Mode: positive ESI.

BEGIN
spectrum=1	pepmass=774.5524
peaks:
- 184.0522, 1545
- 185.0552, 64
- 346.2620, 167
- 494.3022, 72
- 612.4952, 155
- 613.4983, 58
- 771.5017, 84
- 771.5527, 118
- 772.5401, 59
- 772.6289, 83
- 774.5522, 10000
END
Probably HexCer 37:4;O3, C43H77NO9, as [M+Na]+. A better scan would help confirm this. (p = 0.78). RT 561 s.
Fragment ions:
  184.0522: C12H8O2+•
  612.4952: C37H67NNaO4+
  774.5522: C43H77NNaO9+ precursor

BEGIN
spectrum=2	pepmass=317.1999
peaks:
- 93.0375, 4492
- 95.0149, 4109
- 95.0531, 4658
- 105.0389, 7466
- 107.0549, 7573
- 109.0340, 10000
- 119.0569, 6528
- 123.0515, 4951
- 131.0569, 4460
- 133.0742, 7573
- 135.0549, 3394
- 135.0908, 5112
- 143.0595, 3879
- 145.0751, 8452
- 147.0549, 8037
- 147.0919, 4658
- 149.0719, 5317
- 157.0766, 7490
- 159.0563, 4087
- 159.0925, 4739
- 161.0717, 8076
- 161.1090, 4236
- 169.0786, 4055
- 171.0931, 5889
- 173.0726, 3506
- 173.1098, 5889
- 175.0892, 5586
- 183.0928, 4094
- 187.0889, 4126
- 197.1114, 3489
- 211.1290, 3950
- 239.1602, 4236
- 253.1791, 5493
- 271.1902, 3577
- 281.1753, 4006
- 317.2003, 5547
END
Unassigned. RT 562 s.

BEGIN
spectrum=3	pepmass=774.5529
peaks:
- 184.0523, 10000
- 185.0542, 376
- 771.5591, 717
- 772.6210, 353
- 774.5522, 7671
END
Tentatively the lipid HexCer 37:4;O3 (C43H77NO9, [M+Na]+). A better scan would help confirm this. (p = 0.64). RT 564 s.
Fragment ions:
  184.0523: C12H8O2+•
  774.5522: C43H77NNaO9+ precursor

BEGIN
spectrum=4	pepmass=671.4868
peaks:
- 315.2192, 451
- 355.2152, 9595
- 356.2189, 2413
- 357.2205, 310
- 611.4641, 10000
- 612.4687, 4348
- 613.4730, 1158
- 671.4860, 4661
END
[M+Na]+ of C39H68O7; a weak lead is Uvaricin, CCCCCCCCCCC(OC(C)=O)C1CCC(C2CCC(C(O)CCCCCCCCCCCCC3=CC(C)OC3=O)O2)O1 or something close to it. RT 601 s.

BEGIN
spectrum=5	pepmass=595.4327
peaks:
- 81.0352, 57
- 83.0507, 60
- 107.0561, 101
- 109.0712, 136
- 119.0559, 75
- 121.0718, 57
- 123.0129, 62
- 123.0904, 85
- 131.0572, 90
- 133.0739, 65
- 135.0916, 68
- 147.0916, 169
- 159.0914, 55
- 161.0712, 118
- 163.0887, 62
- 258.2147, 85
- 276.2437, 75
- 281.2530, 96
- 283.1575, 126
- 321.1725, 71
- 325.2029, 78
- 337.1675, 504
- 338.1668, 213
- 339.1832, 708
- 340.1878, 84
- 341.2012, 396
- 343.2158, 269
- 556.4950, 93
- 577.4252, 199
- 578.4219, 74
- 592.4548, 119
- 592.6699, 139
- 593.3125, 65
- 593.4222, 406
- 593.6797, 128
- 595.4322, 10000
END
By mass alone: 135.0916 C8H11N2+. RT 602 s.

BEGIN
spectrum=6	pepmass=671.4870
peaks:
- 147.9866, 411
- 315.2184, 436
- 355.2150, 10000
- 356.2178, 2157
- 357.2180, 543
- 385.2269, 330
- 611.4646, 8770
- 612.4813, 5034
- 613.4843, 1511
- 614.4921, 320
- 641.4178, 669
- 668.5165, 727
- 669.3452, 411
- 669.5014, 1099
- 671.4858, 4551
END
The ion is C39H68NaO7+. RT 602 s.

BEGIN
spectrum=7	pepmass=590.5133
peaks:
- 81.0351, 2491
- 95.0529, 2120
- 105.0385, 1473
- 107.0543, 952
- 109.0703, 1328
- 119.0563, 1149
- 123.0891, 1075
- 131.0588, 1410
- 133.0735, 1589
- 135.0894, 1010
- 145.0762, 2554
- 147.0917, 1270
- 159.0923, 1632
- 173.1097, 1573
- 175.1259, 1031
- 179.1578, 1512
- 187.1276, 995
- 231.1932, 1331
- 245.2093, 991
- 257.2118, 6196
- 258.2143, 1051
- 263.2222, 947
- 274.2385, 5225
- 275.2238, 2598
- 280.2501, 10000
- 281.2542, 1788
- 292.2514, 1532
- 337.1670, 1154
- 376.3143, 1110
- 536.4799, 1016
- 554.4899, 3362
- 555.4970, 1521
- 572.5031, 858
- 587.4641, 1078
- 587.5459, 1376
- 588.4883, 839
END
Mass differences fit 2 H2O to 554.4899, 3 H2O to 536.4799. RT 602 s.

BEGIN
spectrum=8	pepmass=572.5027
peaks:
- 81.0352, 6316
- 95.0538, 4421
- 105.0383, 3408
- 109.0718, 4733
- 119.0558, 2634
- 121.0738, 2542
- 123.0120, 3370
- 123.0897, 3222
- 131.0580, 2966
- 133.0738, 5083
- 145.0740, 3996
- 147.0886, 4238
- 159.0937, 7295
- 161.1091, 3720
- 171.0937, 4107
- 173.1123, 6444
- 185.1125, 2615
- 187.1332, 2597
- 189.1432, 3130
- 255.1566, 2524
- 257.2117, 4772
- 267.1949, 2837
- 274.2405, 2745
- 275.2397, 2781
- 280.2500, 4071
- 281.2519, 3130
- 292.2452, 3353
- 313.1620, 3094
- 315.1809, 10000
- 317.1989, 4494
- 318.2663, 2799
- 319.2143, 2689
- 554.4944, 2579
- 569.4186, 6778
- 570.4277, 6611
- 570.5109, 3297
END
Not annotated. RT 604 s.

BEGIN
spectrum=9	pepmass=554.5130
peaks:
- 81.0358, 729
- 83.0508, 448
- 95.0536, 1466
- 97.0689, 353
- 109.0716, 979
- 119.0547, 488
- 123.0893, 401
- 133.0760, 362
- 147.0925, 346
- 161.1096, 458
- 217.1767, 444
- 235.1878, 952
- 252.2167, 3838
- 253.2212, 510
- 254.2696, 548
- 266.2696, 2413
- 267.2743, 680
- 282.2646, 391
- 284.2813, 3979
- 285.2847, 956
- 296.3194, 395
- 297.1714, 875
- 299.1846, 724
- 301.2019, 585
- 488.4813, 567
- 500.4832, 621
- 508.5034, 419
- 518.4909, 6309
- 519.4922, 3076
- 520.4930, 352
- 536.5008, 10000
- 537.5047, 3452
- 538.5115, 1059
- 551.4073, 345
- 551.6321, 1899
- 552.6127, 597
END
Mass differences fit H2O to 536.5008, 2 H2O to 518.4909. RT 612 s.

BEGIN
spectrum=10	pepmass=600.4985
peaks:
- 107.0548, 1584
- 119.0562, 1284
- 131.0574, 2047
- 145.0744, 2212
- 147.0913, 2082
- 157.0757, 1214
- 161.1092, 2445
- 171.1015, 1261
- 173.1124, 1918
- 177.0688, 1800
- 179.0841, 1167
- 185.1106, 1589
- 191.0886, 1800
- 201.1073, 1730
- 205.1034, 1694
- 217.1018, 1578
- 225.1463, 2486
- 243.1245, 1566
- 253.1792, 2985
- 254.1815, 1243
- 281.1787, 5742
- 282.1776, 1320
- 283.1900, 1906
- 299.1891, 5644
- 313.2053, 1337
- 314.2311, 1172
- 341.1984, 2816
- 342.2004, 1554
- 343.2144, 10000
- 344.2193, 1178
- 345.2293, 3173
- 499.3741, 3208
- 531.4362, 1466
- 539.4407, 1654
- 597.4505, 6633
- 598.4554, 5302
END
By mass alone: 171.1015 C9H15O3+. RT 617 s.

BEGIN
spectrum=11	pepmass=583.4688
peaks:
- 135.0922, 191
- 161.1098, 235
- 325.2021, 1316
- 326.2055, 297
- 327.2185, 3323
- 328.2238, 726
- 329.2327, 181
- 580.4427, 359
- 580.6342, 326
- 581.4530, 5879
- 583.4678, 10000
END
Formula candidates: C33H63N2O6+ (score 0.59, explains 48%). RT 620 s.

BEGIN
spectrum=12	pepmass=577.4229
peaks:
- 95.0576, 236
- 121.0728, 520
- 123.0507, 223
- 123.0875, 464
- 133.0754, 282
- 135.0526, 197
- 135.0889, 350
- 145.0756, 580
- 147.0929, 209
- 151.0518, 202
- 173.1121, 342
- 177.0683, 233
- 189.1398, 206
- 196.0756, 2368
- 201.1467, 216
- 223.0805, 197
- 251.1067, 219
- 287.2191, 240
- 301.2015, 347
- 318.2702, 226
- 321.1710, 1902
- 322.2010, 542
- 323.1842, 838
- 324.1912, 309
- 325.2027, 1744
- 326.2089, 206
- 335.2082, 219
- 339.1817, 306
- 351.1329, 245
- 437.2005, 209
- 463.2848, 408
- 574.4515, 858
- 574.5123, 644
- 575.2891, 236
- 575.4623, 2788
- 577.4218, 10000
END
Unknown. RT 620 s.

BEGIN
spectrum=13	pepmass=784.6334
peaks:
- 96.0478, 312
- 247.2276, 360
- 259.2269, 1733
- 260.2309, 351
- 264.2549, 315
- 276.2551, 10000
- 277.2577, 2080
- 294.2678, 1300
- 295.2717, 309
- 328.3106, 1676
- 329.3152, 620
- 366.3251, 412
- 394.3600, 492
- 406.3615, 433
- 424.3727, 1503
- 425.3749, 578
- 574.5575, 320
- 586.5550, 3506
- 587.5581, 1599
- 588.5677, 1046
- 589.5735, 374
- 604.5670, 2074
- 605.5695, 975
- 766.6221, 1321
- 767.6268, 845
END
Mass differences fit H2O to 766.6221, C6H12O6 to 604.5670. RT 628 s.

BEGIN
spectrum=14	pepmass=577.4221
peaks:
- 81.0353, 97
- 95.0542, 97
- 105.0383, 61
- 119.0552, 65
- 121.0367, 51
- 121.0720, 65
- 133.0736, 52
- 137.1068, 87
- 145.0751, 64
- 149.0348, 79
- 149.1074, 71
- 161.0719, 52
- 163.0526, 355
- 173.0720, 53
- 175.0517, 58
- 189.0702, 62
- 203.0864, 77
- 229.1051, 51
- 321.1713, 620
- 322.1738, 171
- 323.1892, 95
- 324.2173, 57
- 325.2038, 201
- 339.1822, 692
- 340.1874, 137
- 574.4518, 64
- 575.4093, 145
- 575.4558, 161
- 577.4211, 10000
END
By mass alone: 149.1074 C9H13N2+, 137.1068 C8H13N2+. RT 630 s.

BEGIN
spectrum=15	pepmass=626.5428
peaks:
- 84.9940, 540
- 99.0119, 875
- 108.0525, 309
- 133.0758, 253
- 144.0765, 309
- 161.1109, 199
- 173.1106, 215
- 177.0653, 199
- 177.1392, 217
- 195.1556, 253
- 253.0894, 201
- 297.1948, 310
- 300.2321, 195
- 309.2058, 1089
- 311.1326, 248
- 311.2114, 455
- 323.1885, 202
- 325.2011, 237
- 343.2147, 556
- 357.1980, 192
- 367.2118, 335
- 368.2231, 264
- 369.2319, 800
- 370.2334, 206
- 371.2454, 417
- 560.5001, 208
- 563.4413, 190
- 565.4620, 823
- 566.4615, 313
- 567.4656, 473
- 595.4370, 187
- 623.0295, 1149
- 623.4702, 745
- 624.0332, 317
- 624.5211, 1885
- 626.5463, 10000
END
By mass alone: 144.0765 C5H10N3O2+. RT 638 s.

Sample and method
Sample origin: Sarcophyton trocheliophorum
Mass spectrometer: maXis
Extract: dichloromethane-methanol (1:1)
Material: soft coral crude extract
Setting: West Channel
Latitude and longitude as deposited: 7.54 N, 134.47 E
Method: C18 reverse phase, ESI positive, maXis
Title: Sarcophyton coral samples from Palau
Repository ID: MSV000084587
